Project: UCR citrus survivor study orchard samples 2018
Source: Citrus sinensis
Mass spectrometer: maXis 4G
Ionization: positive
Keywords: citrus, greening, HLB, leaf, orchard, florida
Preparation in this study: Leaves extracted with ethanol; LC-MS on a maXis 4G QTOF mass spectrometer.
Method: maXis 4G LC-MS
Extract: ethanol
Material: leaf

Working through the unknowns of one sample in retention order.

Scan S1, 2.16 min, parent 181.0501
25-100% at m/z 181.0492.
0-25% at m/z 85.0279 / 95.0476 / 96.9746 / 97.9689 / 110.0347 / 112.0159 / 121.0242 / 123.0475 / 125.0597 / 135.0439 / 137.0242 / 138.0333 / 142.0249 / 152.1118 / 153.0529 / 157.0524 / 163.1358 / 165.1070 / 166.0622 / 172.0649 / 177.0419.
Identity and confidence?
Tentative composition C9H9O4+.

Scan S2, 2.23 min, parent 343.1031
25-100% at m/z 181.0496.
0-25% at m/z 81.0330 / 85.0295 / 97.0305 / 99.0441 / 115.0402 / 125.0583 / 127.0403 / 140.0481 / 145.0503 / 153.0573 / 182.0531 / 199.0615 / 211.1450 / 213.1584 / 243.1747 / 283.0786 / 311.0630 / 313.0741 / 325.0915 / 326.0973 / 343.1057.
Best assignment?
Tentative composition C15H19O9+. A better scan would help confirm this.
Peak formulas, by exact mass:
  m/z 81.0330 C5H5O+
  m/z 181.0496 C9H9O4+
  m/z 325.0915 C15H17O8+
  m/z 343.1057 C15H19O9+ precursor

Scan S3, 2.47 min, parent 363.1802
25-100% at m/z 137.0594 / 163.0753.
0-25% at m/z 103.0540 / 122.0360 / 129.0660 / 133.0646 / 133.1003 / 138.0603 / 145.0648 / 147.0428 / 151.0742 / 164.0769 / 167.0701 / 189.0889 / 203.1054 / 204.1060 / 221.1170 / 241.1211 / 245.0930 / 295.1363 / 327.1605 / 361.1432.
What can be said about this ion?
Likely Secoisolariciresinol, COc1cc(CC(CO)C(CO)Cc2ccc(O)c(OC)c2)ccc1O (C20H26O6, [M+H]+). Class: Dibenzylbutane lignans.
Structure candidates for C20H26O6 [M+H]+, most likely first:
  Secoisolariciresinol, COc1cc(CC(CO)C(CO)Cc2ccc(O)c(OC)c2)ccc1O: 0.88
  none of these: 0.12
Peak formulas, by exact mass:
  m/z 133.0646 C9H9O+
  m/z 137.0594 C8H9O2+ from *Cc1ccc(O)c(OC)c1
  m/z 163.0753 C10H11O2+
  m/z 167.0701 C9H11O3+

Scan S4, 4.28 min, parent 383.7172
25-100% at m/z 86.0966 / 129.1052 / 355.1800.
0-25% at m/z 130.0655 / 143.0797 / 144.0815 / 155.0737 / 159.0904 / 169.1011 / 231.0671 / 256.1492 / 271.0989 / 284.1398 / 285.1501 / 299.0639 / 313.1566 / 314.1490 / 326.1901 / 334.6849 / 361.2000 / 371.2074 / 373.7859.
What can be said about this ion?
Low-mass fragments fit 169.1011 C13H13+, 130.0655 C9H8N+, 86.0966 C5H12N+. Possible markers: 130.0655 (indole methylene), 86.0966 (leucine or isoleucine immonium).

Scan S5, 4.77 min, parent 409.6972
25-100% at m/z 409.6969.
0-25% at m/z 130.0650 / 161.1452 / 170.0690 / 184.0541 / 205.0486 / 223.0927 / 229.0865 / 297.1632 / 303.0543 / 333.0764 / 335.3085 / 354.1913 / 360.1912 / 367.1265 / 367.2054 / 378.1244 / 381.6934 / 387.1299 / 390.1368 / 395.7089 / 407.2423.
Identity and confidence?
Low-mass fragments fit 130.0650 C9H8N+. Possible markers: 130.0650 (indole methylene).

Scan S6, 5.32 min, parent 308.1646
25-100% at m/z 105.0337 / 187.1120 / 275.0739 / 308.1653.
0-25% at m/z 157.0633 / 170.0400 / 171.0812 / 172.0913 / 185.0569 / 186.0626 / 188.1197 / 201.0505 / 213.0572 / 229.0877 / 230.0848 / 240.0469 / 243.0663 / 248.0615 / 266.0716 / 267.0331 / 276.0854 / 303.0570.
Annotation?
Tentative composition C20H22NO2+.
Peak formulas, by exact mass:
  m/z 105.0337 C7H5O+
  m/z 171.0812 C12H11O+
  m/z 187.1120 C13H15O+
  m/z 308.1653 C20H22NO2+ precursor

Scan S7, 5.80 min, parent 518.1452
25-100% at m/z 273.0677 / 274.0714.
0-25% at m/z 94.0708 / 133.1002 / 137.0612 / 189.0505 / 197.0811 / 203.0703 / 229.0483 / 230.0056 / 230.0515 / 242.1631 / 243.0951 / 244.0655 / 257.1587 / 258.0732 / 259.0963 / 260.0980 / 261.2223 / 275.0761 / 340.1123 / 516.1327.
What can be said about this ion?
Tentative composition C28H24NO9+.
Structure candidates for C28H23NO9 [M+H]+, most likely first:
  COc1cc(O)c2c(=O)c3ccc(O)c(OC4c5c(ccc6ccc(=O)oc56)OC(C)(C)C4O)c3[nH]c2c1: 0.11
  none of these: 0.89
Peak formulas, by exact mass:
  m/z 133.1002 C10H13+
  m/z 197.0811 C10H13O4+
  m/z 203.0703 C12H11O3+
  m/z 230.0515 C5H12NO9+
  m/z 258.0732 C11H14O7+•
  m/z 259.0963 C15H15O4+
  m/z 274.0714 C14H12NO5+
  m/z 340.1123 C26H14N+

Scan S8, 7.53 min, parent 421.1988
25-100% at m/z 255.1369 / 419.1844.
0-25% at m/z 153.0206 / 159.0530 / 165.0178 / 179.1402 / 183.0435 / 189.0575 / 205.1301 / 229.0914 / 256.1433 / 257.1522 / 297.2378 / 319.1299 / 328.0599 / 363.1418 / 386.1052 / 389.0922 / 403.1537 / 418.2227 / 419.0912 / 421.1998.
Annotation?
Tentative composition C24H30NaO5+.

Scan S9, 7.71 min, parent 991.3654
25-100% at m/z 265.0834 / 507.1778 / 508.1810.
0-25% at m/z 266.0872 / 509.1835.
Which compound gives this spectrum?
Tentative composition C60H56NaO12+. Class: Coumarins and derivatives.
Peak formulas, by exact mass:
  m/z 265.0834 C15H14NaO3+

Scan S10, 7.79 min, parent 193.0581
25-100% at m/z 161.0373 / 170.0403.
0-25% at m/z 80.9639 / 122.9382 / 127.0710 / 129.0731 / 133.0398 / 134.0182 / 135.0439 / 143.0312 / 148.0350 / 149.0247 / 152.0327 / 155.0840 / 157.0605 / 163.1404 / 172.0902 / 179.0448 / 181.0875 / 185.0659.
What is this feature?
Reads as calcium adduct ion (CaC6H17O2S+).

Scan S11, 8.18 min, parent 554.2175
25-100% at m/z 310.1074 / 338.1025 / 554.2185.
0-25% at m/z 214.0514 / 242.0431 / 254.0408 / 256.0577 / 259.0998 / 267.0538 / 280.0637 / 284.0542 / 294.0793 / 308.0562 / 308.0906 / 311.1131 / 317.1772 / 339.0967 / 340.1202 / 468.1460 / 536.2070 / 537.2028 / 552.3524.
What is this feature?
Mass differences fit H2O to 536.2070. Ranked ion formulas (unconfirmed): C25H36N3O9S+ (89% of fragment height).

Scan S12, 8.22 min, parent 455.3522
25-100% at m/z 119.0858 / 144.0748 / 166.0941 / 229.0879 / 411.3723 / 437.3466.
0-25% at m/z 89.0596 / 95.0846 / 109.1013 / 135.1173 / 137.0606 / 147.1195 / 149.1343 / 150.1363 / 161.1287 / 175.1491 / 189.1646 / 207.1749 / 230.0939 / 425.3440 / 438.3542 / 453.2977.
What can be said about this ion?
Composition C30H47O3+; not identified further.

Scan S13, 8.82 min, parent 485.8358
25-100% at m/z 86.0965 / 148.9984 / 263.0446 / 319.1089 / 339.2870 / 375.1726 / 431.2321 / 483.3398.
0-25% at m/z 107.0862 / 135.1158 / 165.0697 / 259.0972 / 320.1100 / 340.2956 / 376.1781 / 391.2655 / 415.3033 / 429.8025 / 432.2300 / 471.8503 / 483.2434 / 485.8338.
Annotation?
Low-mass fragments fit 86.0965 C5H12N+. Possible markers: 86.0965 (leucine or isoleucine immonium).

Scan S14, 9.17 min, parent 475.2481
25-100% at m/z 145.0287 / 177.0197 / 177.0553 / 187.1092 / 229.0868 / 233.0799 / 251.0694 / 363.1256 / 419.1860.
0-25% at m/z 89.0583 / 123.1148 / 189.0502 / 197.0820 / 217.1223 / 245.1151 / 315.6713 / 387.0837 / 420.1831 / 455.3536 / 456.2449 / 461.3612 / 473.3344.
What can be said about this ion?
Tentative composition C30H35O5+.

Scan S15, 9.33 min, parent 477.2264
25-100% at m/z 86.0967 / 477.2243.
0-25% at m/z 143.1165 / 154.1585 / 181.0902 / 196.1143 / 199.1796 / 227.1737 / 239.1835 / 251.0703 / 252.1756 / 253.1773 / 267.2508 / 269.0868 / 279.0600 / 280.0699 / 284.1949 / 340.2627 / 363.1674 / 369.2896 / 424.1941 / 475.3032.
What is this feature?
Low-mass fragments fit 154.1585 C10H20N+, 86.0967 C5H12N+. Possible markers: 86.0967 (leucine or isoleucine immonium).

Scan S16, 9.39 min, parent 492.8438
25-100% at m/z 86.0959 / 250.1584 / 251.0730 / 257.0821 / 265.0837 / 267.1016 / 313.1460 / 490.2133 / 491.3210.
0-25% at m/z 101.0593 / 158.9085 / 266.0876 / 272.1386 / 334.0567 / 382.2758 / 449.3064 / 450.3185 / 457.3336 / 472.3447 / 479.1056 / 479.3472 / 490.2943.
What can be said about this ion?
Low-mass fragments fit 86.0959 C5H12N+. Possible markers: 86.0959 (leucine or isoleucine immonium).

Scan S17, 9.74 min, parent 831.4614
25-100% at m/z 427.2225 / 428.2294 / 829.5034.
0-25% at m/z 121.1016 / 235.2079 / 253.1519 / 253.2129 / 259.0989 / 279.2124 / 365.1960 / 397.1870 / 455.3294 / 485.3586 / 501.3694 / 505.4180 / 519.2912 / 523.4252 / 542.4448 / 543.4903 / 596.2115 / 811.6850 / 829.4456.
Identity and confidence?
Low-mass fragments fit 121.1016 C9H13+.

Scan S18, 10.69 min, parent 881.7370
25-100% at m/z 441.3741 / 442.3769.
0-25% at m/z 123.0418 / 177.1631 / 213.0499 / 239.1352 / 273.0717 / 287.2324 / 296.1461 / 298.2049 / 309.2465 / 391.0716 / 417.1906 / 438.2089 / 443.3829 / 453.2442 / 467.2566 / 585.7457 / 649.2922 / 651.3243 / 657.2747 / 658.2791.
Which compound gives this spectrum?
Tentative composition C60H97O4+. The call may need more than this one scan.
Peak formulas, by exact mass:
  m/z 177.1631 C13H21+
  m/z 441.3741 C30H49O2+

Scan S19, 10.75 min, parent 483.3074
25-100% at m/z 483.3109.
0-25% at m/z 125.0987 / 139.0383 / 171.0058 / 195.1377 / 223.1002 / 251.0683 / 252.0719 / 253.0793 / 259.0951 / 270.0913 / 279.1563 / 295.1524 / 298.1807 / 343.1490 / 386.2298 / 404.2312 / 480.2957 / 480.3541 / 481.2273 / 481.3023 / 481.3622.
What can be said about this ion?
Not annotated.

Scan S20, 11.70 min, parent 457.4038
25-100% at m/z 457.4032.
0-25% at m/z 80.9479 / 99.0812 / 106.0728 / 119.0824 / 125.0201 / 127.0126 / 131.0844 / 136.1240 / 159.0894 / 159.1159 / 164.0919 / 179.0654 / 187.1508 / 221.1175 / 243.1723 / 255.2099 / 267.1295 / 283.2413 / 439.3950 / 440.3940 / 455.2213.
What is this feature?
Composition C31H53O2+; not identified further.

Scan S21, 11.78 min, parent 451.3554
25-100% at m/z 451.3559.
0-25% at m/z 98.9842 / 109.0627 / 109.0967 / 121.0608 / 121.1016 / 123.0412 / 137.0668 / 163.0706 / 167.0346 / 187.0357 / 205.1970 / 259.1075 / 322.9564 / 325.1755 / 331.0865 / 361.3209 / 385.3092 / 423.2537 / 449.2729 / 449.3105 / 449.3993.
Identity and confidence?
Tentative composition C29H48NaO2+. This ion alone may not settle the call.

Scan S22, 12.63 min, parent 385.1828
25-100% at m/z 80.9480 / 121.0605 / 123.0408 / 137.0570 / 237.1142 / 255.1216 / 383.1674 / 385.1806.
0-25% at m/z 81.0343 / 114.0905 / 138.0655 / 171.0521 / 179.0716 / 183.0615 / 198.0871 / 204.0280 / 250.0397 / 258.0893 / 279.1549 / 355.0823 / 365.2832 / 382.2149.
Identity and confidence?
Low-mass fragments fit 138.0655 C6H8N3O+. Ranked ion formulas (unconfirmed): C15H25N6O6+ (65% of fragment height).

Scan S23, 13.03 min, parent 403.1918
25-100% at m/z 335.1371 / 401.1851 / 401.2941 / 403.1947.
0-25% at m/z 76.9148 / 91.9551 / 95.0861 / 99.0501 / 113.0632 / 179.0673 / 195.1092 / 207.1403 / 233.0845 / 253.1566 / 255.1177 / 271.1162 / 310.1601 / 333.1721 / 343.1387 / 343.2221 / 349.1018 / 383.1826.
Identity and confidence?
Low-mass fragments fit 95.0861 C7H11+.

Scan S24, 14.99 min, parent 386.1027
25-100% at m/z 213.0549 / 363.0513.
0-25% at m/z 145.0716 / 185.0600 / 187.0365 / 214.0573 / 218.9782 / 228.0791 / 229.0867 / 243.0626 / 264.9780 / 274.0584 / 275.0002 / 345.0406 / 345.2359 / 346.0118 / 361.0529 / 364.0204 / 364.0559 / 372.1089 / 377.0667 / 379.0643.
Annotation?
Tentative composition C23H16NO5+.
